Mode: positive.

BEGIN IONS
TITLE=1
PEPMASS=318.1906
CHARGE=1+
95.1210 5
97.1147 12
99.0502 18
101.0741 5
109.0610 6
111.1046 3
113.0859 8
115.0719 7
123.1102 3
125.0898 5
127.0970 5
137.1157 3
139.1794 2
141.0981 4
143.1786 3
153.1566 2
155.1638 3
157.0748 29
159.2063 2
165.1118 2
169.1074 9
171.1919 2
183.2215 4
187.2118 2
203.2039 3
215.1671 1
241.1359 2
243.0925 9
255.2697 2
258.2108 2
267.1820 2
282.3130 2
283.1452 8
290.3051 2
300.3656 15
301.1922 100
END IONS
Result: Ion formula C15H28NO6+; adduct and structure open. A better scan would help confirm this. Much of the strong signal is not assigned to this ion. tR 9.6 min.

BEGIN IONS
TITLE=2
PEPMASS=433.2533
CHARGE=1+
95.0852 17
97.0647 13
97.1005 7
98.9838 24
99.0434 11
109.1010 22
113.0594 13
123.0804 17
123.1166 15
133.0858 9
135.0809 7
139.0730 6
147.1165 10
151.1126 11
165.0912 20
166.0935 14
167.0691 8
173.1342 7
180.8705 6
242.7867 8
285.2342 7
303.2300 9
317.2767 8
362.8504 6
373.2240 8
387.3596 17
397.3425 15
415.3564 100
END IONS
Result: Small ions: 165.0912 C10H13O2+, 147.1165 C11H15+, 135.0809 C9H11O+, 133.0858 C6H13O3+, 123.1166 C9H15+, 123.0804 C8H11O+, 113.0594 C6H9O2+, 109.1010 C8H13+, 97.1005 C7H13+, 97.0647 C6H9O+, 95.0852 C7H11+. tR 9.7 min.

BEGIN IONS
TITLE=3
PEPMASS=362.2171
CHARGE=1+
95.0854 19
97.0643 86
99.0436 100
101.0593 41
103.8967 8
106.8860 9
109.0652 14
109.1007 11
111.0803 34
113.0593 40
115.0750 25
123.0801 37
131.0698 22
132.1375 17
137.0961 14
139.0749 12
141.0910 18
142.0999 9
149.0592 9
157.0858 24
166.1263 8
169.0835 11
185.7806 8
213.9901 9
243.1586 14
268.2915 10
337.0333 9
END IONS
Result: Likely formula C17H28O7 ([M+NH4]+, ion C17H32NO7+). tR 9.7 min.
Fragment ions: 95.0854 C7H11+; 97.0643 C6H9O+; 99.0436 C5H7O2+; 101.0593 C5H9O2+; 109.0652 C7H9O+; 109.1007 C8H13+; 111.0803 C7H11O+; 113.0593 C6H9O2+; 115.0750 C6H11O2+; 123.0801 C8H11O+; 131.0698 C6H11O3+; 137.0961 C9H13O+; 139.0749 C8H11O2+; 141.0910 C8H13O2+; 149.0592 C9H9O2+; 157.0858 C8H13O3+; 243.1586 C13H23O4+

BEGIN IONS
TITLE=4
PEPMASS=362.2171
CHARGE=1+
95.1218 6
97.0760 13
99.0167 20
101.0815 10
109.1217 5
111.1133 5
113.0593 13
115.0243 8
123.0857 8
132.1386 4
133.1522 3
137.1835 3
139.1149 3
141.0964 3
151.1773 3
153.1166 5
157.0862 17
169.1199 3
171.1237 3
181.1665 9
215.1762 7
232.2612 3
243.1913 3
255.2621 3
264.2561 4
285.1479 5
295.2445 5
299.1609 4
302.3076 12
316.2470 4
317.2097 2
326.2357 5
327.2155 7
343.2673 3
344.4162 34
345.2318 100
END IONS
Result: Ion formula C17H32NO7+; adduct and structure open. A better scan would help confirm this. tR 9.8 min.

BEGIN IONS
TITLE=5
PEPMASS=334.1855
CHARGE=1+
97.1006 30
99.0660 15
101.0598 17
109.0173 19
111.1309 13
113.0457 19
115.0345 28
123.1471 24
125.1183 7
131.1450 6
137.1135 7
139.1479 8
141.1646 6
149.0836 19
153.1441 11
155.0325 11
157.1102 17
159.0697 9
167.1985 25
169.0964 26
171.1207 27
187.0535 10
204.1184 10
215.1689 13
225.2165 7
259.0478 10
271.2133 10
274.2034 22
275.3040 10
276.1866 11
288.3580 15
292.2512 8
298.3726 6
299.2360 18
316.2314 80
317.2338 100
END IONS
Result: Ion formula C15H28NO7+; adduct and structure open. A better scan would help confirm this. tR 9.8 min.

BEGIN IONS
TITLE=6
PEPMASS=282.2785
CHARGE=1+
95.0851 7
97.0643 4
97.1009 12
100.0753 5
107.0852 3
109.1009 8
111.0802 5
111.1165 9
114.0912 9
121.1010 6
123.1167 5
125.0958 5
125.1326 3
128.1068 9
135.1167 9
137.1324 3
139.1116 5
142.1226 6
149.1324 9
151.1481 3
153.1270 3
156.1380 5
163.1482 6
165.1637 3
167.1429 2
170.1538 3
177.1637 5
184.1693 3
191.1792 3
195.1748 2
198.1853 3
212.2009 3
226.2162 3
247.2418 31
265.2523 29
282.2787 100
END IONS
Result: Tentatively the lipid FA 18:1 amide (C18H35NO, [M+H]+). tR 9.8 min.
Fragment ions: 95.0851 C7H11+; 97.0643 C6H9O+; 97.1009 C7H13+; 100.0753 C5H10NO+; 107.0852 C8H11+; 109.1009 C8H13+; 111.0802 C7H11O+; 111.1165 C8H15+; 114.0912 C6H12NO+; 121.1010 C9H13+; 123.1167 C9H15+; 125.0958 C8H13O+; 125.1326 C9H17+; 128.1068 C7H14NO+; 135.1167 C10H15+; 137.1324 C10H17+; 139.1116 C9H15O+; 142.1226 C8H16NO+; 149.1324 C11H17+; 151.1481 C11H19+; 153.1270 C10H17O+; 156.1380 C9H18NO+; 165.1637 C12H21+; 167.1429 C11H19O+; 170.1538 C10H20NO+; 184.1693 C11H22NO+ (C7H14 lost); 195.1748 C13H23O+ (C5H13N lost); 198.1853 C12H24NO+ (C6H12 lost); 212.2009 C13H26NO+ (C5H10 lost); 226.2162 C14H28NO+ (C4H8 lost); 247.2418 C18H31+ (H2O + NH3 lost); 265.2523 C18H33O+ (NH3 lost); 282.2787 C18H36NO+ (precursor)

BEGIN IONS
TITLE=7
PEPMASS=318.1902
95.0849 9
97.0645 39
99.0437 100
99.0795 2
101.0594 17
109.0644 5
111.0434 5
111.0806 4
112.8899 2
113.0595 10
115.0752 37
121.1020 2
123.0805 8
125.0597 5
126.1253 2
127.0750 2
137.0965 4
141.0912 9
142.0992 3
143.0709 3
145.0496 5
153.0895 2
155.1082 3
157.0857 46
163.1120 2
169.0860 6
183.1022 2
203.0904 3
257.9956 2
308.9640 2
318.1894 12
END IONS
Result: Likely formula C15H24O6 ([M+NH4]+, ion C15H28NO6+). tR 9.8 min.
Fragment ions: 95.0849 C7H11+; 97.0645 C6H9O+; 99.0437 C5H7O2+; 101.0594 C5H9O2+; 109.0644 C7H9O+; 111.0434 C6H7O2+; 113.0595 C6H9O2+; 115.0752 C6H11O2+; 123.0805 C8H11O+; 125.0597 C7H9O2+; 141.0912 C8H13O2+; 145.0496 C6H9O4+; 157.0857 C8H13O3+; 169.0860 C9H13O3+; 318.1894 C15H28NO6+ (precursor)
Candidates for C15H24O6 [M+NH4]+, with the chance of each: 0.11 CC=COC1C(C2COC(C)(C)O2)OC2OC(C)(C)OC21; 0.89 something else

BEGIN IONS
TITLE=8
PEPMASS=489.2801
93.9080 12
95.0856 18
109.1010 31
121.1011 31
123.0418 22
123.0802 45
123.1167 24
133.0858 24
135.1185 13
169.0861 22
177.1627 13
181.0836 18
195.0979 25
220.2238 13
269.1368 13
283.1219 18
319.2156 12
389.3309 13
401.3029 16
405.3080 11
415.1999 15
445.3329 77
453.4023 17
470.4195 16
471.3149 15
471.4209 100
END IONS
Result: Ion formula probably C26H42NaO7+. A better scan would help confirm this. tR 9.8 min.

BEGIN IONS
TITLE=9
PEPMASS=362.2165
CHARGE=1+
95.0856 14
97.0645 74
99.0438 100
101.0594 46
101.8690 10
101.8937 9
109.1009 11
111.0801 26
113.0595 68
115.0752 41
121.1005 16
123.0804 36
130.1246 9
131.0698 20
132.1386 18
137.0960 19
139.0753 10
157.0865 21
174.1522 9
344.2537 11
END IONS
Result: Likely formula C17H28O7 ([M+NH4]+, ion C17H32NO7+). tR 9.9 min.
Fragment ions: 95.0856 C7H11+; 97.0645 C6H9O+; 99.0438 C5H7O2+; 101.0594 C5H9O2+; 109.1009 C8H13+; 111.0801 C7H11O+; 113.0595 C6H9O2+; 115.0752 C6H11O2+; 121.1005 C9H13+; 123.0804 C8H11O+; 131.0698 C6H11O3+; 137.0960 C9H13O+; 139.0753 C8H11O2+; 157.0865 C8H13O3+

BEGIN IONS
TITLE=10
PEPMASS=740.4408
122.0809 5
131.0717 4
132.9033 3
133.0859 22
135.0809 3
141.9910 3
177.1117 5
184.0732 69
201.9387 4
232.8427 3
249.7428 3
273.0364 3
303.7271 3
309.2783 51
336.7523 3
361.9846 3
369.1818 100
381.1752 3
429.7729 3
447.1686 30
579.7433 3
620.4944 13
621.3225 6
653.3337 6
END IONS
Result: Small ions: 133.0859 C6H13O3+, 122.0809 C4H12NO3+. Commonly read as 133.0859 (polyethylene glycol unit), though other structures fit. tR 10.0 min.

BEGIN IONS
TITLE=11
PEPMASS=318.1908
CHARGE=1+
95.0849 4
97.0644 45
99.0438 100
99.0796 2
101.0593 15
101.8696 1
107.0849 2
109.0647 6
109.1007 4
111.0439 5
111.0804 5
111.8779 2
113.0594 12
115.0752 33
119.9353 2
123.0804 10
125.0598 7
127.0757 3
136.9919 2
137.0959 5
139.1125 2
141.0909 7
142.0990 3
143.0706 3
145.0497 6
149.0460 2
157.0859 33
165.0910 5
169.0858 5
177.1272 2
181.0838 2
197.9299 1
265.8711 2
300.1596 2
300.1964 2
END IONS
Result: Likely formula C15H24O6 ([M+NH4]+, ion C15H28NO6+). tR 10.0 min.
Fragment ions: 95.0849 C7H11+; 97.0644 C6H9O+; 99.0438 C5H7O2+; 101.0593 C5H9O2+; 109.0647 C7H9O+; 111.0439 C6H7O2+; 111.0804 C7H11O+; 113.0594 C6H9O2+; 115.0752 C6H11O2+; 123.0804 C8H11O+; 125.0598 C7H9O2+; 137.0959 C9H13O+; 141.0909 C8H13O2+; 145.0497 C6H9O4+; 157.0859 C8H13O3+; 165.0910 C10H13O2+; 169.0858 C9H13O3+
Candidates for C15H24O6 [M+NH4]+, with the chance of each: 0.11 CC=COC1C(C2COC(C)(C)O2)OC2OC(C)(C)OC21; 0.89 something else

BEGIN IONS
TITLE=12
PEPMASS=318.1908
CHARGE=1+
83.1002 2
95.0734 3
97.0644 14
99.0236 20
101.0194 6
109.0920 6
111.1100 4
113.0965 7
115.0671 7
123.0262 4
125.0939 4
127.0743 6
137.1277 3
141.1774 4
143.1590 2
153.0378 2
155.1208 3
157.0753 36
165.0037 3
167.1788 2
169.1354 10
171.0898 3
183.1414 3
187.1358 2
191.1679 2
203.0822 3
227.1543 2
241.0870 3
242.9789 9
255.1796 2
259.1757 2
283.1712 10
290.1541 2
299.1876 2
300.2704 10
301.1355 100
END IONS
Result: Ion formula C15H28NO6+; adduct and structure open. A better scan would help confirm this. Much of the strong signal is not assigned to this ion. tR 10.0 min.

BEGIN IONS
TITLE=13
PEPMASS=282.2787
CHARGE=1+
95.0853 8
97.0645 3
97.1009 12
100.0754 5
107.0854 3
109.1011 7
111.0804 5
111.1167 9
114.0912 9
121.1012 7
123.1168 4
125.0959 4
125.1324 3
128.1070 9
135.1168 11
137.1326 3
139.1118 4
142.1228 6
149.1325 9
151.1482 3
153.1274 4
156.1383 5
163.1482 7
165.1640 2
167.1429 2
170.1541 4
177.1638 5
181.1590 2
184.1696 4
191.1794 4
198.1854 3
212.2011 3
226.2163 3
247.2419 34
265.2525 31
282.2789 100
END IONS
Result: Tentatively the lipid FA 18:1 amide (C18H35NO, [M+H]+). tR 10.0 min.
Fragment ions: 95.0853 C7H11+; 97.0645 C6H9O+; 97.1009 C7H13+; 100.0754 C5H10NO+; 107.0854 C8H11+; 109.1011 C8H13+; 111.0804 C7H11O+; 111.1167 C8H15+; 114.0912 C6H12NO+; 121.1012 C9H13+; 123.1168 C9H15+; 125.0959 C8H13O+; 125.1324 C9H17+; 128.1070 C7H14NO+; 135.1168 C10H15+; 137.1326 C10H17+; 139.1118 C9H15O+; 142.1228 C8H16NO+; 149.1325 C11H17+; 151.1482 C11H19+; 153.1274 C10H17O+; 156.1383 C9H18NO+; 165.1640 C12H21+; 167.1429 C11H19O+; 170.1541 C10H20NO+; 181.1590 C12H21O+; 184.1696 C11H22NO+ (C7H14 lost); 198.1854 C12H24NO+ (C6H12 lost); 212.2011 C13H26NO+ (C5H10 lost); 226.2163 C14H28NO+ (C4H8 lost); 247.2419 C18H31+ (H2O + NH3 lost); 265.2525 C18H33O+ (NH3 lost); 282.2789 C18H36NO+ (precursor)

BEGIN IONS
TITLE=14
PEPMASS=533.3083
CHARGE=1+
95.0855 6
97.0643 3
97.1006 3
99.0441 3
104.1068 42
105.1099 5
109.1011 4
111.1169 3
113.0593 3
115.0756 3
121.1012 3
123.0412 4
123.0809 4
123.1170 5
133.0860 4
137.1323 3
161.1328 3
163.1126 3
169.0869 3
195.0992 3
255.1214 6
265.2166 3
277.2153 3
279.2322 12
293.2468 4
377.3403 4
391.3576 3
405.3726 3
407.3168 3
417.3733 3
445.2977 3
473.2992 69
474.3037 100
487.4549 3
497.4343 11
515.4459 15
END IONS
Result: Ion formula probably C28H46NaO8+. A better scan would help confirm this. Much of the strong signal is not assigned to this ion. tR 10.0 min.

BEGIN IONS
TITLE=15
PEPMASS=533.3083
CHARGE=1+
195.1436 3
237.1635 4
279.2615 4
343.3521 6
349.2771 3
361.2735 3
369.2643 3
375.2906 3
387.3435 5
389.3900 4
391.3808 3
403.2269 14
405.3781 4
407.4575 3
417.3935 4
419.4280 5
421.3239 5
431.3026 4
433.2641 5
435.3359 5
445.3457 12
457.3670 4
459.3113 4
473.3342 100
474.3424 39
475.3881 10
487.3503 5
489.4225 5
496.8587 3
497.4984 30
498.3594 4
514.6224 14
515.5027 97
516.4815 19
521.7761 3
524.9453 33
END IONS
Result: Ion formula probably C28H46NaO8+. A better scan would help confirm this. Much of the strong signal is not assigned to this ion. tR 10.1 min.

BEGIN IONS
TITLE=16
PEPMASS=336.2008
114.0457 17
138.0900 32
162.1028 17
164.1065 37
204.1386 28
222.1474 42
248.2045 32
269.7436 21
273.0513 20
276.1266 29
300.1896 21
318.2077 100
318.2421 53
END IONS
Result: Ion formula probably C15H30NO7+. Another ion of the same compound would help confirm this. tR 10.1 min.

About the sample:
Sample origin: Homo sapiens
Mass spectrometer: LTQ Velos ETD
Clinical group: reference population, no known metabolic disease
Material: blood plasma
Method: LC-MS/MS lipidomics positive mode
Data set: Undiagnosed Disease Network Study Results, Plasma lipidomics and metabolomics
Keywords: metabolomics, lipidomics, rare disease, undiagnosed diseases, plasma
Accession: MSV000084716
